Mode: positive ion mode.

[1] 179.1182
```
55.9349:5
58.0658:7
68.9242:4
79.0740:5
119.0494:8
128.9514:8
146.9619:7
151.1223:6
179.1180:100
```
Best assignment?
Ion formula probably C10H15N2O+. Possibly formed in the source. RT = 52 s

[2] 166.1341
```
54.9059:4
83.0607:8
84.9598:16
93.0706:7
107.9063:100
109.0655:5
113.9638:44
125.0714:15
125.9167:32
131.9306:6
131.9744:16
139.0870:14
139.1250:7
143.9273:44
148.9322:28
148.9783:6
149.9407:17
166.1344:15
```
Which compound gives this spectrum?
By mass alone: 83.0607 C4H7N2+. RT = 53 s

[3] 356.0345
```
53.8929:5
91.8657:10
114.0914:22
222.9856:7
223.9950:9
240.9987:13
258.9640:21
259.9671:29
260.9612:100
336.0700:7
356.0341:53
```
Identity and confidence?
Reads as inorganic or metal-containing ion. RT = 59 s

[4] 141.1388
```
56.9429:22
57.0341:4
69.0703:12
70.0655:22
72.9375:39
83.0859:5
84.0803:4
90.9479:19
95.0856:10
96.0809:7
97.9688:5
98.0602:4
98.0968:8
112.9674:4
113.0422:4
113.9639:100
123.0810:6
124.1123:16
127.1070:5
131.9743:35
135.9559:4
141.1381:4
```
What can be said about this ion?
Ion formula probably C8H17N2+. Some main peaks are unassigned, so the spectrum may be mixed. RT = 88 s

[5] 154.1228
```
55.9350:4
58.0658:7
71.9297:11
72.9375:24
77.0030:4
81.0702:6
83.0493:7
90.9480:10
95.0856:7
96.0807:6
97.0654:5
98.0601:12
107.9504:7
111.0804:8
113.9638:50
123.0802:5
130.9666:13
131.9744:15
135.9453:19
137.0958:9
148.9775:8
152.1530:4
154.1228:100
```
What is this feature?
Ion formula probably C9H16NO+. Some main peaks are unassigned, so the spectrum may be mixed. RT = 105 s

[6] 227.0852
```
57.0705:5 C4H9+
61.0111:28 C2H5S+
70.0655:55 C4H8N+
91.0543:4 C7H7+
102.0376:25 C4H8NS+
109.0652:4 C7H9O+
116.0535:4 C5H10NS+
121.8559:4
123.0806:6 C8H11O+
125.0711:78 C6H9N2O+
130.0322:9 C5H8NOS+ loss of C5H7NO
139.0863:6 C7H11N2O+ loss of C3H4OS
151.0869:8 C8H11N2O+ loss of C2H4OS
153.0661:12 C7H9N2O2+ loss of C3H6S
153.1389:4
162.0914:28 C10H12NO+ loss of H3NOS
163.0955:5
171.0589:7 C7H11N2OS+ loss of C3H4O
179.0827:6
181.0973:59 C9H13N2O2+ loss of CH2S
182.0637:5 C9H12NOS+ loss of CH3NO
199.0900:14 C9H15N2OS+ loss of CO
214.1479:4
221.9048:5
227.0851:100 precursor
```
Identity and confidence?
Ion formula probably C10H15N2O2S+. RT = 126 s

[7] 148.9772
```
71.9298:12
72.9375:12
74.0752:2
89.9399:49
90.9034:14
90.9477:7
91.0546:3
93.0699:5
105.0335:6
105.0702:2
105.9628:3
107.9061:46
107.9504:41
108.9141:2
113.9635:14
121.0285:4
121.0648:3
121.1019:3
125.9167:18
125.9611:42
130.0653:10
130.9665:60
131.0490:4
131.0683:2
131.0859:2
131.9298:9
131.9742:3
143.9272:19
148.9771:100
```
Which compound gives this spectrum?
Reads as inorganic or metal-containing ion. RT = 141 s

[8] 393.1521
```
70.0654:8 C4H8N+
91.8649:2
91.8698:2
102.9118:2
136.1086:2
204.0882:4 C9H10N5O+
216.0883:100 C10H10N5O+
230.1036:6 C11H12N5O+
238.9449:2
240.0880:29 C12H10N5O+
241.0953:2
246.0986:6 C11H12N5O2+
258.0999:3
268.0815:4
272.1142:5 C13H14N5O2+
279.1341:4
280.1367:2
300.1093:81 C14H14N5O3+ loss of C2H7NO3
301.1132:6
333.1306:6 C14H17N6O4+ loss of C2H4O2
343.1149:2
345.8203:2
361.1256:4 C15H17N6O5+ loss of CH4O
375.1419:6 C16H19N6O5+ loss of H2O
393.1528:23 precursor
```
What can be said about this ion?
Tentatively COC(=O)NC(C(=O)OC)C(O)Cc1c(C)nc2n(C)c3nc[nH]c3c(=O)n12 (C16H20N6O6, [M+H]+). RT = 147 s.
Structure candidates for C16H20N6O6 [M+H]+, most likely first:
COC(=O)NC(C(=O)OC)C(O)Cc1c(C)nc2n(C)c3nc[nH]c3c(=O)n12, p=0.66
COC(=O)NC(CC(O)c1c(C)nc2n(C)c3nc[nH]c3c(=O)n12)C(=O)OC (in silico), p=0.03
something else, p=0.31

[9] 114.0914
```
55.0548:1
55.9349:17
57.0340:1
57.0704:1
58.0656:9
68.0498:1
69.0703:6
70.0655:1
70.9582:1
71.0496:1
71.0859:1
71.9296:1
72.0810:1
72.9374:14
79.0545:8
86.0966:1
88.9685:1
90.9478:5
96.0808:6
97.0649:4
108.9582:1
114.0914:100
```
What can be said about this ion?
Likely formula C6H11NO ([M+H]+, ion C6H12NO+). RT = 155 s

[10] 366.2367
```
52.9201:5
67.0941:5
78.0462:6 C6H6+•
87.9345:5
114.9349:7
114.9440:6
135.0678:15 C8H9NO+•
140.0683:18 C5H11NNaO2+
168.9798:8
206.1175:27
207.1213:10
267.1684:53 C12H24N2NaO3+ loss of C5H9NO
366.2379:100 precursor
```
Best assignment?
Likely formula C17H33N3O4 ([M+Na]+, ion C17H33N3NaO4+). This scan alone may not settle the call. RT = 161 s

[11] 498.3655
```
61.9308:5
76.9064:5
85.9622:6
114.0915:100 C6H12NO+
227.1758:24 C12H23N2O2+
228.1594:18 C12H22NO3+
244.2014:9 C12H26N3O2+
341.2450:10 C18H33N2O4+
421.1495:7
453.3394:8
498.3622:33 precursor
```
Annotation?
Likely formula C25H47N5O5 ([M+H]+, ion C25H48N5O5+). RT = 171 s.
Structure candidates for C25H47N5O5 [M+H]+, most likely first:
NC(=O)CCCCCNC(=O)CCCCCNC(=O)CCCCCNC(=O)CCCCCNC=O (in silico), p=0.18
something else, p=0.82

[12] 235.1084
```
81.0704:5 C6H9+
93.0696:5 C7H9+
95.0856:10 C7H11+
97.0648:5 C6H9O+
105.0698:5 C8H9+
109.0650:7 C7H9O+
109.1018:4 C8H13+
113.0597:8 C6H9O2+
114.9850:4
119.0858:5 C9H11+
121.1012:6 C9H13+
123.0805:10 C8H11O+
133.1014:11 C10H13+
145.1018:4 C11H13+ loss of CH2N2O3
147.0919:16 C9H11N2+ loss of C3H4O3
148.1126:4 C10H14N+ loss of C2HNO3
149.0964:5
163.1121:5 C11H15O+ loss of CN2O2
173.0712:6 C10H9N2O+ loss of C2H6O2
175.1116:5
189.1026:14 C11H13N2O+ loss of CH2O2
191.0817:69 C10H11N2O2+ loss of C2H4O
217.0976:84 C12H13N2O2+ loss of H2O
235.1074:100 precursor
```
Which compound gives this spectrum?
Tentatively 4-(2-hydroxyethyl)-6,7-dimethyl-1H-quinoxaline-2,3-dione, Cc1cc2[nH]c(=O)c(=O)n(CCO)c2cc1C (C12H14N2O3, [M+H]+). RT = 176 s.
Structure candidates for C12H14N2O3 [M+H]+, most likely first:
4-(2-hydroxyethyl)-6,7-dimethyl-1H-quinoxaline-2,3-dione, Cc1cc2[nH]c(=O)c(=O)n(CCO)c2cc1C, p=0.52
something else, p=0.48

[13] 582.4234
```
77.0608:5 C3H9O2+
86.0962:7 C5H12N+
96.0811:8 C6H10N+
114.0914:100 C6H12NO+
182.1799:6
208.1333:12 C12H18NO2+
227.1753:20 C12H23N2O2+
228.1590:14 C12H22NO3+
244.2033:9
327.7845:6
340.2628:10
341.2450:10 C18H33N2O4+
564.4105:11
```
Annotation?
Ion formula probably C30H56N5O6+. RT = 184 s

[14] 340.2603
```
58.0417:6
63.0944:5
69.0704:12 C5H9+
73.0287:14 C3H5O2+
80.0546:11
87.0441:8 C4H7O2+
89.0599:51
91.8673:12
96.0809:50 C6H10N+
97.9843:6
113.1076:23 C6H13N2+
114.0914:100 C6H12NO+
133.0860:14
156.1023:6 C8H14NO2+
209.1651:51 C12H21N2O+
226.1913:8 C12H24N3O+
227.1759:38 C12H23N2O2+
228.1599:9 C12H22NO3+
288.9208:6
309.3157:6
322.2480:38
340.2585:74 precursor
```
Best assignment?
Tentatively O=C1CCCCCNC(=O)CCCCCNC(=O)CCCCCN1 or a related isomer (C18H33N3O3, [M+H]+). RT = 190 s.
Structure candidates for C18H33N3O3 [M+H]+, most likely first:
O=C1CCCCCNC(=O)CCCCCNC(=O)CCCCCN1, p=0.43
something else, p=0.57

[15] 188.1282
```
58.0658:6 C3H8N+
68.0499:5 C4H6N+
69.0339:6 C4H5O+
79.0545:13 C6H7+
82.0654:5 C5H8N+
84.0810:3 C5H10N+
86.0602:13 C4H8NO+
91.8682:7
95.0856:4 C7H11+ loss of C2H7NO3
97.0284:5 C5H5O2+ loss of C4H13NO
107.0856:18 C8H11+ loss of CH7NO3
124.1121:4 C8H14N+ loss of CH2O2 + H2O
130.0858:4 C6H12NO2+ loss of C3H6O
133.1017:4
145.1026:3
159.1169:5
160.0759:19
170.1178:15 C9H16NO2+ loss of H2O
171.1178:4
188.1283:100 precursor
```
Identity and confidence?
Ion formula C9H18NO3+; adduct and structure open. RT = 191 s

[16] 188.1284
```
58.0657:5 C3H8N+
68.0498:6 C4H6N+
69.0337:10 C4H5O+
79.0545:12 C6H7+
81.0700:6 C6H9+
82.0653:7 C5H8N+
84.0810:4 C5H10N+
86.0603:21 C4H8NO+
91.8679:8
97.0287:5 C5H5O2+ loss of C4H13NO
107.0859:26 C8H11+ loss of CH7NO3
112.0757:5 C6H10NO+ loss of C3H8O2
114.0551:9 C5H8NO2+ loss of C4H10O
115.0388:6 C5H7O3+ loss of C4H11N
118.0651:11 C8H8N+ loss of CH10O3
120.8417:4
124.1119:9 C8H14N+ loss of CH2O2 + H2O
130.0865:8 C6H12NO2+ loss of C3H6O
144.0808:9
145.1013:7
146.0601:46
170.1175:15 C9H16NO2+ loss of H2O
188.1284:100 precursor
```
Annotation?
Ion formula C9H18NO3+; adduct and structure open. RT = 232 s

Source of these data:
Sample origin: Pseudomonas psychrophila
Mass spectrometer: Q Exactive
Preparation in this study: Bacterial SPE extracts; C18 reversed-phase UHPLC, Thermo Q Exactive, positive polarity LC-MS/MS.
Run details: treatment: 3 mM iron added; method: C18 RP, positive, Q Exactive; dose: 3 mM
Title: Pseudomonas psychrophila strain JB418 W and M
